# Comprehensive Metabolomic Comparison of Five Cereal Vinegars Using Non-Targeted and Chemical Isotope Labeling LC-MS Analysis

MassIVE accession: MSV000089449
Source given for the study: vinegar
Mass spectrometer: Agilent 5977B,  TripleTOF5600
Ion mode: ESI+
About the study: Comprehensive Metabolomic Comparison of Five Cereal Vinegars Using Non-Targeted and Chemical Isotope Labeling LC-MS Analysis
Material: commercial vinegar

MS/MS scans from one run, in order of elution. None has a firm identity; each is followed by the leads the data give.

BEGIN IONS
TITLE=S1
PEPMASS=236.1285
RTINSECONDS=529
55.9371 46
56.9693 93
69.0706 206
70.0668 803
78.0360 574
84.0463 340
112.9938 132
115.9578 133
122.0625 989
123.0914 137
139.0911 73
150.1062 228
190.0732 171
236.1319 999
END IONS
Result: Fragments with one fitting formula: 69.0706 C5H9+.

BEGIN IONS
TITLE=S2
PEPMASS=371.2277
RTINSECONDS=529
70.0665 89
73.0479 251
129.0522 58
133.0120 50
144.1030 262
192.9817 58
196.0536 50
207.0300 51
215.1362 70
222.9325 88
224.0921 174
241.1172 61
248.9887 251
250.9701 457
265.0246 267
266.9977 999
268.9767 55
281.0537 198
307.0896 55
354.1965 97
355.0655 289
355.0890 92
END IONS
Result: Reads as siloxane background ion.

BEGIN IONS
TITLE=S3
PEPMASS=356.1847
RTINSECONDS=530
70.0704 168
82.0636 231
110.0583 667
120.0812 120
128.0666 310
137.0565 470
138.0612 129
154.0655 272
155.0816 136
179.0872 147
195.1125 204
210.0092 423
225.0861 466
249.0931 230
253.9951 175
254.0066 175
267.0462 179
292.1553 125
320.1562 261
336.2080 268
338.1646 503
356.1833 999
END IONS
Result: Fragments with one fitting formula: 120.0812 C8H10N+. Commonly read as 120.0812 (phenylalanine immonium), though other structures fit.

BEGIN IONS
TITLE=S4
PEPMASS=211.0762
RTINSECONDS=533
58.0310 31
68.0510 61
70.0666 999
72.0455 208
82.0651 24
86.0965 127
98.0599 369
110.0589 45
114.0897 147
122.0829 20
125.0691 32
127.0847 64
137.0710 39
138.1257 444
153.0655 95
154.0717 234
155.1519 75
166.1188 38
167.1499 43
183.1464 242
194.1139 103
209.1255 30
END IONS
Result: Fragments with one fitting formula: 86.0965 C5H12N+, 72.0455 C3H6NO+.

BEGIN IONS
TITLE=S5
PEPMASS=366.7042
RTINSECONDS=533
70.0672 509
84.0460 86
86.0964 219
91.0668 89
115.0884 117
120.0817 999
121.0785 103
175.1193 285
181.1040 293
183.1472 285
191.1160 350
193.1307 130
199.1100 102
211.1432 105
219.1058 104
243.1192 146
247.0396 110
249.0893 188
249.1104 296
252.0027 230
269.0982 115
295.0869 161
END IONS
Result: Fragments with one fitting formula: 120.0817 C8H10N+, 86.0964 C5H12N+. Commonly read as 120.0817 (phenylalanine immonium), 86.0964 (leucine or isoleucine immonium), though other structures fit.

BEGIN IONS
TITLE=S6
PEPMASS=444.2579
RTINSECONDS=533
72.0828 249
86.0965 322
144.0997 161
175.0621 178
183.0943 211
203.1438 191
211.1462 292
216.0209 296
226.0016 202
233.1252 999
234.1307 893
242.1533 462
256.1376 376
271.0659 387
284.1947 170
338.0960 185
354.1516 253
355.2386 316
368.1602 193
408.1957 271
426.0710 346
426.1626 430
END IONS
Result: Fragments with one fitting formula: 86.0965 C5H12N+. Commonly read as 86.0965 (leucine or isoleucine immonium), though other structures fit.

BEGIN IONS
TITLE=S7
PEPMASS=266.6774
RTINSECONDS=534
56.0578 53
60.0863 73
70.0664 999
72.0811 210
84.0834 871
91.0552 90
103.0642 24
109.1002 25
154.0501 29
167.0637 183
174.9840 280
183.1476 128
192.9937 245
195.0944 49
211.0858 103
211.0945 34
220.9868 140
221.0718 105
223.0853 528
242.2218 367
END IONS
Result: Unknown.

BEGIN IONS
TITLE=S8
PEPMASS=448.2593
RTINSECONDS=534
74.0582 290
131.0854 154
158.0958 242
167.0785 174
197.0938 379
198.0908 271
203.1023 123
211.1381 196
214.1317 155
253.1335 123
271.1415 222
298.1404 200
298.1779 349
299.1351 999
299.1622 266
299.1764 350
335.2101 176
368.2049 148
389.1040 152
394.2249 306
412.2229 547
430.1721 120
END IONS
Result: Fragments with one fitting formula: 131.0854 C10H11+.

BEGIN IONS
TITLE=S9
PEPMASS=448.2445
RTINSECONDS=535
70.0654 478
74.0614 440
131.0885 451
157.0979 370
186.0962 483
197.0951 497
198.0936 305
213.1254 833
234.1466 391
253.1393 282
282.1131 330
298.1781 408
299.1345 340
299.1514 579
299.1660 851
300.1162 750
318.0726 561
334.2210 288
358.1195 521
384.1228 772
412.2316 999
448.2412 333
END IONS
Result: Fragments with one fitting formula: 70.0654 C4H8N+. Commonly read as 70.0654 (proline immonium), though other structures fit.

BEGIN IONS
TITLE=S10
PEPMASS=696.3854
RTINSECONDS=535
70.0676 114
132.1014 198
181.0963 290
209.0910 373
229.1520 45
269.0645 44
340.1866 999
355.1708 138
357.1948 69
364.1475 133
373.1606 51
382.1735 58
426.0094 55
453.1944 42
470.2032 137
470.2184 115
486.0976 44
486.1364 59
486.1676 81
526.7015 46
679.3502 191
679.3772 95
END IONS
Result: Likely formula C16H25N3O5 ([2M+NH4]+, ion C32H54N7O10+). This ion alone may not settle the call.
Peak assignments: m/z 132.1014 C6H14NO2+; m/z 453.1944 C15H29N6O10+; m/z 470.2184 C15H32N7O10+

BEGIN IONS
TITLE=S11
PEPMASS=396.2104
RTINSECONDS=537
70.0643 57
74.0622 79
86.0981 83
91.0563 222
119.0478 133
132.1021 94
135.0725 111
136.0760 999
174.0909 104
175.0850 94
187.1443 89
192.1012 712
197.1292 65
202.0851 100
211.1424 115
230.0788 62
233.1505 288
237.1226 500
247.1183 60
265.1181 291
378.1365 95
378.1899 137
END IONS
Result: [M+H]+ of C19H29N3O6; a weak lead is Tyr-Leu-Thr, CC(C)CC(NC(=O)C(N)Cc1ccc(O)cc1)C(=O)NC(C(=O)O)C(C)O or something close to it.
Peak assignments: m/z 70.0643 C4H8N+; m/z 119.0478 C6H5N3+•; m/z 132.1021 C6H14NO2+; m/z 136.0760 C8H10NO+; m/z 174.0909 C11H12NO+; m/z 187.1443 C9H19N2O2+; m/z 192.1012 C11H14NO2+; m/z 197.1292 C10H17N2O2+; m/z 233.1505 C10H21N2O4+; m/z 237.1226 C12H17N2O3+; m/z 247.1183 C11H19O6+; m/z 265.1181 C13H17N2O4+

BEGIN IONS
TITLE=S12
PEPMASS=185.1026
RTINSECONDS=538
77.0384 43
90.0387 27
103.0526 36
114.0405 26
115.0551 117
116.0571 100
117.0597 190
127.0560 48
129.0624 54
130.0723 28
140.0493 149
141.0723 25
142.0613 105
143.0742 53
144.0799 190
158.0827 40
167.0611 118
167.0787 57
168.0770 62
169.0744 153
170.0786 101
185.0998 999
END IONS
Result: Neutral losses: NH3 to 168.0770.

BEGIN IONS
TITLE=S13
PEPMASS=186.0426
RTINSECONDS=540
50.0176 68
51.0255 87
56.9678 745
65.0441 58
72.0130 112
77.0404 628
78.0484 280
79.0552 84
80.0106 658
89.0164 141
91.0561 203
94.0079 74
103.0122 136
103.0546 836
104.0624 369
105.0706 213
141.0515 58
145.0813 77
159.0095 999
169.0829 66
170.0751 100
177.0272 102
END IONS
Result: Fragments with one fitting formula: 79.0552 C6H7+.

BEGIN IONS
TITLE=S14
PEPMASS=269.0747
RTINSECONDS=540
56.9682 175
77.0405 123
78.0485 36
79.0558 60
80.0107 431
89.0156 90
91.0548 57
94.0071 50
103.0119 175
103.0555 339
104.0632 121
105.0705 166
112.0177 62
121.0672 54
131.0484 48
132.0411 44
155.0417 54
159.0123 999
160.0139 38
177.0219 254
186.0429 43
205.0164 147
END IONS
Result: Fragments with one fitting formula: 105.0705 C8H9+, 103.0555 C8H7+, 91.0548 C7H7+.

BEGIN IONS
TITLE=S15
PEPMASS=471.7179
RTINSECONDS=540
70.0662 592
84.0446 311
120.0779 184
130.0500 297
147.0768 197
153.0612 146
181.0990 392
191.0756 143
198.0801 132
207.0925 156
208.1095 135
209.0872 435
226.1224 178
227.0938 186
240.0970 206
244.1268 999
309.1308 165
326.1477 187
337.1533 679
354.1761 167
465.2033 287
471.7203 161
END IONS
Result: Fragments with one fitting formula: 130.0500 C5H8NO3+, 84.0446 C4H6NO+, 70.0662 C4H8N+. Commonly read as 84.0446 (glutamate or glutamine fragment), 70.0662 (proline immonium), though other structures fit.

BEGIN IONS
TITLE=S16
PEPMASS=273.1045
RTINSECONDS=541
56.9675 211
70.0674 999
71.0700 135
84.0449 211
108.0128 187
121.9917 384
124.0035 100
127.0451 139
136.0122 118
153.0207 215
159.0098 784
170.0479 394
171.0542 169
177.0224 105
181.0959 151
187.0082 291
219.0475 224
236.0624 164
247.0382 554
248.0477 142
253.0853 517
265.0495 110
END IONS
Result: Fragments with one fitting formula: 84.0449 C4H6NO+. Commonly read as 84.0449 (glutamate or glutamine fragment), though other structures fit.

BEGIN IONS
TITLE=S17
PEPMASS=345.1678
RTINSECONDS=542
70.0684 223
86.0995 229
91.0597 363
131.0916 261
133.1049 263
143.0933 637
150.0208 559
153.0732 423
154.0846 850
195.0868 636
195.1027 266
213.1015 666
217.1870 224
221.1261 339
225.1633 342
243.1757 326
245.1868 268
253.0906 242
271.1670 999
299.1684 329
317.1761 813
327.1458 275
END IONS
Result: Unknown.

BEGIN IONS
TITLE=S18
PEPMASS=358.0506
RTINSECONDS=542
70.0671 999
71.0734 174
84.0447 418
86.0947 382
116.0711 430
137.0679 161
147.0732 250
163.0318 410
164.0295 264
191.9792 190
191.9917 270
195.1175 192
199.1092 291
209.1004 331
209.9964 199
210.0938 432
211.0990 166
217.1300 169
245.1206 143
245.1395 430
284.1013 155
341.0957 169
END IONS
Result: Fragments with one fitting formula: 116.0711 C5H10NO2+, 84.0447 C4H6NO+. Commonly read as 84.0447 (glutamate or glutamine fragment), though other structures fit.

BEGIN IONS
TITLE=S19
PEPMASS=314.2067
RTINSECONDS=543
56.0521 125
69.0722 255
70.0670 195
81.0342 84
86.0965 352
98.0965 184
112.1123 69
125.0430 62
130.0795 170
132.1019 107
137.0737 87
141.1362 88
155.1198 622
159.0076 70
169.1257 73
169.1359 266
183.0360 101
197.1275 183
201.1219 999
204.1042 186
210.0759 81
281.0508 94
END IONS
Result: Tentative composition C15H28N3O4+. The call may need more than this one scan. Some main peaks are unassigned, so the spectrum may be mixed.

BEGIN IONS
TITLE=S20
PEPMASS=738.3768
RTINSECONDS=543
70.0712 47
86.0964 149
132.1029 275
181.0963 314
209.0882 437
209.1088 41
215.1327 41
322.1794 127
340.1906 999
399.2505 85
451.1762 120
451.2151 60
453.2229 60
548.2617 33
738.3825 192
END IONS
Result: Fragments with one fitting formula: 132.1029 C6H14NO2+, 86.0964 C5H12N+.

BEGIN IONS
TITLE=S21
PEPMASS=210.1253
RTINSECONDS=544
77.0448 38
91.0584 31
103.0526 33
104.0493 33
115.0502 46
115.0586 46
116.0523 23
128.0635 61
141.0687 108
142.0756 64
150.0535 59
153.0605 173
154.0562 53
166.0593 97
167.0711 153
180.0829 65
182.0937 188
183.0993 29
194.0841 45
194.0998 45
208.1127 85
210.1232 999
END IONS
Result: Neutral losses: C2H4 to 182.0937. Fragments with one fitting formula: 115.0502 C4H7N2O2+, 104.0493 C7H6N+.

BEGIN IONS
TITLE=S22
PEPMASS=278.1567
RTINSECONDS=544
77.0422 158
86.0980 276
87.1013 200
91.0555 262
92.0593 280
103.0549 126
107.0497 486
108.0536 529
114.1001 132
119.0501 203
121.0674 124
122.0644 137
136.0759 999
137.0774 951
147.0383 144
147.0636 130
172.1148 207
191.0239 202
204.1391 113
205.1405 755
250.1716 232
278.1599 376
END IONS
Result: Tentative composition C15H21N2O3+. What was isolated is the M+1 isotope of that ion.
